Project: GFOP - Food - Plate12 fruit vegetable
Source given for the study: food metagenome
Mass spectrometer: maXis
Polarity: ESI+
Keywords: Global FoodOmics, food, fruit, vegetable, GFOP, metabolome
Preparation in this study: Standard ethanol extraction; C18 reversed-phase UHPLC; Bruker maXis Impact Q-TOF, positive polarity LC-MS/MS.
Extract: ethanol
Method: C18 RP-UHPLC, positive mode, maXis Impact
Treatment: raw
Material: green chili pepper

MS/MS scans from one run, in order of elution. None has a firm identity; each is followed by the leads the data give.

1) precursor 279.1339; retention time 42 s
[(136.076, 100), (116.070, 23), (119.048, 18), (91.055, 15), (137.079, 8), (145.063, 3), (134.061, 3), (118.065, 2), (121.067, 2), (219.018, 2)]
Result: Likely tyrosyl-proline, NC(Cc1ccc(O)cc1)C(=O)N1CCCC1C(=O)O or a close isomer (C14H18N2O4, [M+H]+). Likely class: Carboxylic acids and derivatives. A better scan would help confirm this. Estimated probability 0.74.
Ranked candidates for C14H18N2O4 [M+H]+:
  tyrosyl-proline, NC(Cc1ccc(O)cc1)C(=O)N1CCCC1C(=O)O (0.74)
  something else (0.26)
Annotated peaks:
  136.076 C8H10NO+
  116.070 C5H10NO2+
  91.055 C7H7+

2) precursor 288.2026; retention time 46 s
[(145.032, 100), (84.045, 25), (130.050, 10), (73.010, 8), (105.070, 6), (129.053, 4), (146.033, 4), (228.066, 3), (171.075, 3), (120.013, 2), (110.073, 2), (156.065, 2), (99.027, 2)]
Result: Formula: undetermined. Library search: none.

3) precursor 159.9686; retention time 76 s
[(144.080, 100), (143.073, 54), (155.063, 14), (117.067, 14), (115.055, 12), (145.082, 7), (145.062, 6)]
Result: Formula: undetermined. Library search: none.

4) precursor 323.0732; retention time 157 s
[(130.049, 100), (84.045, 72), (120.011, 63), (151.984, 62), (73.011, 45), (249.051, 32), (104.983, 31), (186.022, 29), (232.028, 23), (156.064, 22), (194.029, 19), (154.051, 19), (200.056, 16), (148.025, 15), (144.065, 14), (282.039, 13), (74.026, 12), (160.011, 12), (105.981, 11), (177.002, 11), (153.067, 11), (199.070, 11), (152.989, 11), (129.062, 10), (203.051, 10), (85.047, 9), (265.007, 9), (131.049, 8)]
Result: [M+H]+ of C11H18N2O5S2; best candidate, uncertain: gamma-glutamyl-S-allylmercaptocysteine, C=CCSSCC(NC(=O)CCC(N)C(=O)O)C(=O)O. Likely class: Carboxylic acids and derivatives. Estimated probability 0.68.
Ranked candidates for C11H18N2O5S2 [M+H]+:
  gamma-glutamyl-S-allylmercaptocysteine, C=CCSSCC(NC(=O)CCC(N)C(=O)O)C(=O)O (0.68)
  something else (0.32)
Annotated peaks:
  200.056 C9H14NS2+
  186.022 C7H8NO3S+
  160.011 C4H4N2O5+•
  151.984 C3H6NO2S2+
  148.025 C5H10NS2+
  144.065 C6H10NO3+
  131.049 C9H7O+
  130.049 C5H8NO3+
  120.011 C3H6NO2S+
  104.983 C3H5S2+
  84.045 C4H6NO+
  73.011 C3H5S+

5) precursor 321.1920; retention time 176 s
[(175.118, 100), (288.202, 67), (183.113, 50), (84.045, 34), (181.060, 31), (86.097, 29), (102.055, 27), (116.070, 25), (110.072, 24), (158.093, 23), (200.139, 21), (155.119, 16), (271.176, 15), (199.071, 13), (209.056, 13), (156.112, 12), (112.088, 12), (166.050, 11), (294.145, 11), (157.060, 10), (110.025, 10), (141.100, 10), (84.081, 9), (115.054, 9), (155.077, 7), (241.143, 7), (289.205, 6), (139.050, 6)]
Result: Fragments with one fitting formula: 158.093 C6H12N3O2+, 157.060 C6H9N2O3+, 139.050 C6H7N2O2+, 115.054 C9H7+, 102.055 C4H8NO2+, 84.081 C5H10N+. Formula: undetermined. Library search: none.

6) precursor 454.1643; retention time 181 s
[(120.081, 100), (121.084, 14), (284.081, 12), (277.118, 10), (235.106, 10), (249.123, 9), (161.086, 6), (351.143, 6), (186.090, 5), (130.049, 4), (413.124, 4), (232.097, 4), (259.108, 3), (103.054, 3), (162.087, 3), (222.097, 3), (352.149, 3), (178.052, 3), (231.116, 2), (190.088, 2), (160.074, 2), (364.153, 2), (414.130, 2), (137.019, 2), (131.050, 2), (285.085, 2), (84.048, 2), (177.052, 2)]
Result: C20H28N3O7S+; most likely C20H27N3O7S as [M+H]+. No structure assigned. Likely class: Carboxylic acids and derivatives. Estimated probability 0.81.
Ranked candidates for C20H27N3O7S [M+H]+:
  C=CC[S+]([O-])CC(NC(=O)C(Cc1ccccc1)NC(=O)CCC(N)C(=O)O)C(=O)O (in silico) (0.16)
  something else (0.84)
Annotated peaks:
  351.143 C18H23O7+
  277.118 C14H17N2O4+
  249.123 C13H17N2O3+
  186.090 C12H12NO+
  130.049 C5H8NO3+
  120.081 C8H10N+

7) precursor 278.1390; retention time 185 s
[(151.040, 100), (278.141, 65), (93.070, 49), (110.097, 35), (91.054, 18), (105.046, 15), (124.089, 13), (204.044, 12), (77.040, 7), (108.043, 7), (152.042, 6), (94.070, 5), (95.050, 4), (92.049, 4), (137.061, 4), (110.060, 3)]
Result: Fragments with one fitting formula: 110.097 C7H12N+, 93.070 C7H9+, 91.054 C7H7+. Possible markers: 91.054 (benzyl or tropylium). Formula: undetermined. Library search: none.

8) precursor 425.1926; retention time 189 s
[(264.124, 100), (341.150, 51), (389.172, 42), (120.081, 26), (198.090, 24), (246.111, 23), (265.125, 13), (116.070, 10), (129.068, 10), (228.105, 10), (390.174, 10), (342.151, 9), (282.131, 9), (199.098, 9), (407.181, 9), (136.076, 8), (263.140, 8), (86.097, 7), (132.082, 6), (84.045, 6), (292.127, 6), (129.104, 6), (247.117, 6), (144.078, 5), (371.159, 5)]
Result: C20H29N2O8+; most likely C20H28N2O8 as [M+H]+. No structure assigned.

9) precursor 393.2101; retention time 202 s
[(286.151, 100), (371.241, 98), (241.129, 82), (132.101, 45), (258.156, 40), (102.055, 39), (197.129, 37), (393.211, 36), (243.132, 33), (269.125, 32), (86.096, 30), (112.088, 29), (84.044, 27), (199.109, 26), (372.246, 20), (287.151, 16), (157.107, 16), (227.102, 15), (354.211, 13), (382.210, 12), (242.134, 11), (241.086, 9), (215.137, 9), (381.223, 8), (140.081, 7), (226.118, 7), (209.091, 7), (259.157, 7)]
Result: Fragments with one fitting formula: 102.055 C4H8NO2+, 86.096 C5H12N+, 84.044 C4H6NO+. Possible markers: 86.096 (leucine or isoleucine immonium), 84.044 (glutamate or glutamine fragment). Formula: undetermined. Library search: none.

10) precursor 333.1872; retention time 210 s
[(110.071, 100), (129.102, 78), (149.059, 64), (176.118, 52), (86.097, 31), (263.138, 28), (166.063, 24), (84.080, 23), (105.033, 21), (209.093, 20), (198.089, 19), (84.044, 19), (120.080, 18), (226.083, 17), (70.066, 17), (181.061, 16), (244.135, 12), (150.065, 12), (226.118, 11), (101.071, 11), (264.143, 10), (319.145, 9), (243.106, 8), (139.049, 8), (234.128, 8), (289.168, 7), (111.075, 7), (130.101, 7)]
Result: Fragments with one fitting formula: 120.080 C8H10N+, 110.071 C5H8N3+, 101.071 C4H9N2O+, 86.097 C5H12N+, 84.044 C4H6NO+. Possible markers: 120.080 (phenylalanine immonium), 110.071 (histidine immonium), 86.097 (leucine or isoleucine immonium). Formula: undetermined. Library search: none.

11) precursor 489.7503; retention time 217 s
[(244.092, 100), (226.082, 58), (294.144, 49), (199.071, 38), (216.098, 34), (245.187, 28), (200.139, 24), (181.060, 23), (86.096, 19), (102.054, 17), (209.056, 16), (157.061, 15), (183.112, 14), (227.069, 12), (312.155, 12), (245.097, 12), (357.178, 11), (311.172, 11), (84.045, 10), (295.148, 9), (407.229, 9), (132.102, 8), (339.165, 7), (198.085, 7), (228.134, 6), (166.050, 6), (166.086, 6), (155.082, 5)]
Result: Fragments with one fitting formula: 166.086 C9H12NO2+, 157.061 C6H9N2O3+, 132.102 C6H14NO2+, 86.096 C5H12N+, 84.045 C4H6NO+. Possible markers: 86.096 (leucine or isoleucine immonium). Formula: undetermined. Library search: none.

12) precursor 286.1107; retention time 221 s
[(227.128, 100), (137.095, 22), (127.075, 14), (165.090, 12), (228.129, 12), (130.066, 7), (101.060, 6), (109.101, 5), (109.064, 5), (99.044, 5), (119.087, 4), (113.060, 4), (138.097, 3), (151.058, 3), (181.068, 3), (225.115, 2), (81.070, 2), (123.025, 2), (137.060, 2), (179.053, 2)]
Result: Tentative composition C13H20NO4S+. Estimated probability 0.87.
Annotated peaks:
  227.128 C12H19O4+ (CHNS lost)
  165.090 C10H13O2+
  137.095 C9H13O+
  130.066 C9H8N+
  127.075 C7H11O2+
  109.101 C8H13+
  101.060 C5H9O2+
  99.044 C5H7O2+

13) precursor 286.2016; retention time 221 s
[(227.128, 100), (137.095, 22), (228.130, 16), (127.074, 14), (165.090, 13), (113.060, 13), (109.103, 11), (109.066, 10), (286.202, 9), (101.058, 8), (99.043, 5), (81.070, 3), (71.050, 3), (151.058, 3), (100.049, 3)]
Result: Precursor loses C3H9N to 227.128. Fragments with one fitting formula: 113.060 C6H9O2+. Formula candidates: C15H28NO4+ (32% of fragment height). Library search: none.

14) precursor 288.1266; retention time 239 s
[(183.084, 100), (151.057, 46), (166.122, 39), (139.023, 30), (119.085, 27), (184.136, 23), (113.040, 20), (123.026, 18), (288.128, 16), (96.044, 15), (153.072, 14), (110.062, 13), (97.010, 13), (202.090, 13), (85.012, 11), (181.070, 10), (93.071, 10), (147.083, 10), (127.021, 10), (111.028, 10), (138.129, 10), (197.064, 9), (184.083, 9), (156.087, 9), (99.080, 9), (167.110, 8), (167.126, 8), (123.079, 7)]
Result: Fragments with one fitting formula: 166.122 C10H16NO+, 119.085 C9H11+. Formula: undetermined. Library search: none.

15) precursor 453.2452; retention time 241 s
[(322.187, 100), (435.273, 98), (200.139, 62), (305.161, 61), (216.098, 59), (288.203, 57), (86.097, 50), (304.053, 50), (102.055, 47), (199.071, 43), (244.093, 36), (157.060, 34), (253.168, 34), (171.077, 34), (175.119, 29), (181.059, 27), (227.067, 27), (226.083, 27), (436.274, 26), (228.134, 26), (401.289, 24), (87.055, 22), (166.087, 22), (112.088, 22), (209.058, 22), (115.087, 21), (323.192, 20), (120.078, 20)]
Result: Fragments with one fitting formula: 171.077 C7H11N2O3+, 115.087 C5H11N2O+, 102.055 C4H8NO2+, 87.055 C3H7N2O+. Formula: undetermined. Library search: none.
